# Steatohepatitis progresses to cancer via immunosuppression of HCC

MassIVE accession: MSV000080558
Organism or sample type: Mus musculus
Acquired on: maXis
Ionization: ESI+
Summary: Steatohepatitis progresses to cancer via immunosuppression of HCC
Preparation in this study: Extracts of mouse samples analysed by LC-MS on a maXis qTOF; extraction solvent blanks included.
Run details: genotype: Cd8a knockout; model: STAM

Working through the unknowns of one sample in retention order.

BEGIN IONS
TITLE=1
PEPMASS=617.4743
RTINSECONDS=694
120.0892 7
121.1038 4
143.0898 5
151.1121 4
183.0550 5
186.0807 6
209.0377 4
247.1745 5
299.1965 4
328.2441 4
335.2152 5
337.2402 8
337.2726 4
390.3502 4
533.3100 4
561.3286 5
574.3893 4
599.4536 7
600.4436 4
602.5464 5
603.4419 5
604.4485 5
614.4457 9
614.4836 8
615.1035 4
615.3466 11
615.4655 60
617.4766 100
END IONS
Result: Tentative composition C36H66NaO6+. A better scan would help confirm this.

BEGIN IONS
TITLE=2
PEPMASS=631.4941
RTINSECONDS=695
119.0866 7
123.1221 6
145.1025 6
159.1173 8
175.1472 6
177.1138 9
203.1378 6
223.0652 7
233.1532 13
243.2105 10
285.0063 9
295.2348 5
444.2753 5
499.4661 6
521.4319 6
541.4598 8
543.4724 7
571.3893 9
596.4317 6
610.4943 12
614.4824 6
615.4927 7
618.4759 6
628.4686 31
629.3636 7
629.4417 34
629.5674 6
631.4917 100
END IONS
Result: Tentative composition C39H67O6+.

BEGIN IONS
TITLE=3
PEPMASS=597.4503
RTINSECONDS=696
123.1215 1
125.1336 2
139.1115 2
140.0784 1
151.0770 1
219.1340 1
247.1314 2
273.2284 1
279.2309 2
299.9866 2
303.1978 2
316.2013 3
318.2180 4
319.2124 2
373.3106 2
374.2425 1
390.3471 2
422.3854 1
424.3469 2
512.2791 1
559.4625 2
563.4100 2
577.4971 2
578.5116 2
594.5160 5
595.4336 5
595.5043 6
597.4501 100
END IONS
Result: Tentative composition C36H62NaO5+. Another ion of the same compound would help confirm this.

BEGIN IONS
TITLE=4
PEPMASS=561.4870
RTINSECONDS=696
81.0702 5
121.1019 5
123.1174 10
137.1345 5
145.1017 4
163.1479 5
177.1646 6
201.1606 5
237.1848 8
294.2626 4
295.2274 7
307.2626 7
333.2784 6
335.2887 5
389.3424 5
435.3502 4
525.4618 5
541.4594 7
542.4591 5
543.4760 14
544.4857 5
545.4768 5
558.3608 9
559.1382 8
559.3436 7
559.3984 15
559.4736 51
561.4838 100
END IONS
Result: Tentative composition C36H65O4+.

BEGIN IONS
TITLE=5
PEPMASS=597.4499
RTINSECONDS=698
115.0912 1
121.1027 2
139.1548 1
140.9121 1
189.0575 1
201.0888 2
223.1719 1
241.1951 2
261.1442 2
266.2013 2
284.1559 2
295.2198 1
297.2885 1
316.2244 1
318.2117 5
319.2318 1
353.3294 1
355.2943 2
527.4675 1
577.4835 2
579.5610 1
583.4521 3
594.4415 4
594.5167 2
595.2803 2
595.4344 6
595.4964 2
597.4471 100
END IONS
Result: Tentative composition C36H62NaO5+. Another ion of the same compound would help confirm this.

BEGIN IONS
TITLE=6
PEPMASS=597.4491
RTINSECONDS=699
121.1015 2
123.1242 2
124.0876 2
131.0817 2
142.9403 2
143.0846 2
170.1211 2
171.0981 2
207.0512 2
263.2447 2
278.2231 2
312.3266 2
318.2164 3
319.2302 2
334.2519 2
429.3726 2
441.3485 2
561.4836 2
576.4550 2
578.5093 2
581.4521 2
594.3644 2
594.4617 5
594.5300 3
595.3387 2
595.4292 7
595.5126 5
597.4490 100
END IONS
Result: Tentative composition C36H62NaO5+. Another ion of the same compound would help confirm this.

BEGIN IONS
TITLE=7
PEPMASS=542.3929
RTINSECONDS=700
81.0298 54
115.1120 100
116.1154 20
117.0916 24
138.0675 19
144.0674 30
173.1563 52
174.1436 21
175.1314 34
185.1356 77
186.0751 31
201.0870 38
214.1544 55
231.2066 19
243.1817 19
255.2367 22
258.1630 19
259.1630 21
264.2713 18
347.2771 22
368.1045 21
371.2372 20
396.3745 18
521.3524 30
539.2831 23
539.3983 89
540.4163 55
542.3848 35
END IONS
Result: Low-mass fragments fit 115.1120 C7H15O+.

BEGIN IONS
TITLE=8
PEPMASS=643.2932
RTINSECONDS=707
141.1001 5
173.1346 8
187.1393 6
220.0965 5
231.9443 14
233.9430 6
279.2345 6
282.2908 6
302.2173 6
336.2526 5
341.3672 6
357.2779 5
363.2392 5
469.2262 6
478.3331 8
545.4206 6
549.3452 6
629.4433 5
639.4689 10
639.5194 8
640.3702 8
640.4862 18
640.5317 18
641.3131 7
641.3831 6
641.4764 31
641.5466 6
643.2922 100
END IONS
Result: The ion is C33H50NaO7P2+. Another ion of the same compound would help confirm this.

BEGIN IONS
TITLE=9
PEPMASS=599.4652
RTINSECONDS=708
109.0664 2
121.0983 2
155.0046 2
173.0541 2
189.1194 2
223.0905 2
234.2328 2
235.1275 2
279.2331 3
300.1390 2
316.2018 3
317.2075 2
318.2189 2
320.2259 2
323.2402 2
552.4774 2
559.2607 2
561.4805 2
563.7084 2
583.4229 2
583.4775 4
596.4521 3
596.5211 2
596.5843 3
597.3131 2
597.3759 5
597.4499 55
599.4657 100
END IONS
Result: Tentative composition C36H64NaO5+. Another ion of the same compound would help confirm this.

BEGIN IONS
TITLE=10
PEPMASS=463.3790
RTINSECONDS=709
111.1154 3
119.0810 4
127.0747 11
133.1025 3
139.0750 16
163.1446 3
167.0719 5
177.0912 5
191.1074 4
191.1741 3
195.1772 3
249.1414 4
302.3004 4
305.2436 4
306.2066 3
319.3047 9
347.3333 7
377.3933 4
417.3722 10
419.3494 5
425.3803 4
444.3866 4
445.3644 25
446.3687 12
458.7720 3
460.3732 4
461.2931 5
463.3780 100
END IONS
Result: The ion is C29H51O4+. A better scan would help confirm this.

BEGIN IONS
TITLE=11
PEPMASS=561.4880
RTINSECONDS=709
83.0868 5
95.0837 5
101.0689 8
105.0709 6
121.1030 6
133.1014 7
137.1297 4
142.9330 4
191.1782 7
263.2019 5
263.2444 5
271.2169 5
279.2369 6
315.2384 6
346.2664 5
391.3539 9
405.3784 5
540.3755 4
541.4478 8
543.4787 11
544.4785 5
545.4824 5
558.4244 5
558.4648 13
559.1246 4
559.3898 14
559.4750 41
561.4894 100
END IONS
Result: Tentative composition C36H65O4+.

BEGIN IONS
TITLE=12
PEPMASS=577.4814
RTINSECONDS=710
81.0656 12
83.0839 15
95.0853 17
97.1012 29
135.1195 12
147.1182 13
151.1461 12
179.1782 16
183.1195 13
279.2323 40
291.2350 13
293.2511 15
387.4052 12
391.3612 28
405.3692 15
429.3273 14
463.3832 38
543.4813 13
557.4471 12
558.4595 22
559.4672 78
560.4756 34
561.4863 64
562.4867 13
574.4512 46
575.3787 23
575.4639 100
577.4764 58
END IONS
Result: Low-mass fragments fit 97.1012 C7H13+, 95.0853 C7H11+.

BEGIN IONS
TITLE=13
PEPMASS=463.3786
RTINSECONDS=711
85.0993 3
97.0949 2
109.0616 1
123.0796 1 C8H11O+
125.0598 4 C7H9O2+
127.0755 8 C7H11O2+
133.1015 2 C10H13+
137.0640 2
137.1345 1
139.0766 23
140.0810 1
146.1096 2
151.0771 2
165.0962 2
167.0724 2
177.0919 6
189.1300 2
193.1210 1
231.1389 1
317.3036 1 C19H41O3+
319.3026 3
347.3313 6 C24H43O+
348.3340 2
417.3734 8 C28H49O2+ (CH2O2 lost)
445.3672 20 C29H49O3+ (H2O lost)
446.3743 6 C29H50O3+•
461.3103 2
463.3791 100 C29H51O4+ precursor
END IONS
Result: Ion C29H51O4+, likely [M+H]+ of C29H50O4; structure open. A better scan would help confirm this. Estimated probability 0.78.
Chance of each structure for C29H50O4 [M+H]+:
  CC(=O)C12OC(C)(CCCC(C)CCCC(C)CCCC(C)C)CCC1(O)C(=O)C(C)=C2C: 0.19
  Alpha-Tocospiro A, CC(=O)C1(O)C(C)=C(C)C(=O)C12CCC(C)(CCCC(C)CCCC(C)CCCC(C)C)O2: 0.19
  CC1=C(C)C(=O)C2(C)OC(C)(CCCC(C)CCCC(C)CCCC(C)C)CCC2(O)C1=O: 0.06
  CC1=C2CCC(C)(CCCC(C)CCCC(C)CCCC(C)C)OC23OC3(C)C(C)(O)C1=O: 0.04
  CC1=C(C)C(=O)C2(CCC(C)(O)CCCC(C)CCCC(C)CCCC(C)C)OC2(C)C1=O: 0.03
  something else: 0.49

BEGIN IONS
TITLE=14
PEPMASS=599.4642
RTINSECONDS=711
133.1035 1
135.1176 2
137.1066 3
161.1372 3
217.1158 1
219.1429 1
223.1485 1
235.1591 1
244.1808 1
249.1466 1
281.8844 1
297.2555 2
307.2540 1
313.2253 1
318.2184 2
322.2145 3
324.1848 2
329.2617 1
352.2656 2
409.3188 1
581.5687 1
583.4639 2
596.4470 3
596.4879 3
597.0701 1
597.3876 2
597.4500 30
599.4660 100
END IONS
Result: Tentative composition C36H64NaO5+. Another ion of the same compound would help confirm this.

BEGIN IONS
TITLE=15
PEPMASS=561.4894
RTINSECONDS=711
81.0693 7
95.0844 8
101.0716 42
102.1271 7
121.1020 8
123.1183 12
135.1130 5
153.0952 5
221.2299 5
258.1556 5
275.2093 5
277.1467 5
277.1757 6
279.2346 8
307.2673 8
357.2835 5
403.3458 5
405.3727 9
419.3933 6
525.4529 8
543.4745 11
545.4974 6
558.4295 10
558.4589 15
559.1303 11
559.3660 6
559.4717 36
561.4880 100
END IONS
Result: Tentative composition C36H65O4+. A better scan would help confirm this.

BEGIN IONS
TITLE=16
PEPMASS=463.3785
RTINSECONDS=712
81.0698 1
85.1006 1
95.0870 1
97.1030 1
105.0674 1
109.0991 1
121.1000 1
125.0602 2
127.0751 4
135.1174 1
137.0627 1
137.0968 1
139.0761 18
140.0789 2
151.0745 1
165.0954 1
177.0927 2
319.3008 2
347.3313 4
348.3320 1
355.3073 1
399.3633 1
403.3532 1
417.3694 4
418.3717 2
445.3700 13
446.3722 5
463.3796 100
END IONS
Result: Tentative composition C29H51O4+. A better scan would help confirm this.

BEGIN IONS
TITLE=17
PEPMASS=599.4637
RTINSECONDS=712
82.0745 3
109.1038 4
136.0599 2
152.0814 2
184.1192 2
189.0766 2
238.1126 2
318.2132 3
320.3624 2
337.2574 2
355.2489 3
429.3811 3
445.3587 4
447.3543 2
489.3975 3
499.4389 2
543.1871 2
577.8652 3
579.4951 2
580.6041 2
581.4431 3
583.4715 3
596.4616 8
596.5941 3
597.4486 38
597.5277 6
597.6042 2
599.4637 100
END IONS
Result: Tentative composition C36H64NaO5+. Another ion of the same compound would help confirm this.

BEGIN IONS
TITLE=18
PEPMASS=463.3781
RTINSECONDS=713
83.0861 2 C6H11+
97.1009 1 C7H13+
111.1158 2 C8H15+
123.0775 1
123.1142 1
125.0603 2 C7H9O2+
127.0754 6 C7H11O2+
137.0632 2
139.0763 13
140.0793 2
141.0851 1
149.0616 2
151.0495 1
163.1475 1 C12H19+
165.0919 2
177.0910 4 C11H13O2+
319.3007 2
347.3318 3 C24H43O+
373.3060 2
385.3403 1
399.3658 1
417.3734 5 C28H49O2+ (CH2O2 lost)
418.3745 2
445.3022 1
445.3668 16 C29H49O3+ (H2O lost)
446.3684 4
461.3552 1
463.3774 100 C29H51O4+ precursor
END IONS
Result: The ion is C29H51O4+. A better scan would help confirm this. Estimated probability 0.96.
Chance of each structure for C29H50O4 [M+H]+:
  Alpha-Tocospiro A, CC(=O)C1(O)C(C)=C(C)C(=O)C12CCC(C)(CCCC(C)CCCC(C)CCCC(C)C)O2: 0.13
  CC(=O)C12OC(C)(CCCC(C)CCCC(C)CCCC(C)C)CCC1(O)C(=O)C(C)=C2C: 0.06
  CC1=C(C)C(=O)C2(CCC(C)(CCCC(C)CCCC(C)CCCC(C)C)O2)C(C)(O)C1=O: 0.03
  something else: 0.78

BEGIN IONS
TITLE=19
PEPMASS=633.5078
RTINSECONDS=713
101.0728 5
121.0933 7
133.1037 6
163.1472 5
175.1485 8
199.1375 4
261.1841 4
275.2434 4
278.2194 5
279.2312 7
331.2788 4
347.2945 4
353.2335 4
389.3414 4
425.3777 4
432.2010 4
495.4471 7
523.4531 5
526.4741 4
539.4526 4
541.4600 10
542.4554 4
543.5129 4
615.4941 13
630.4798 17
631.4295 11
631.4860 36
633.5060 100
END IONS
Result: Tentative composition C39H69O6+.
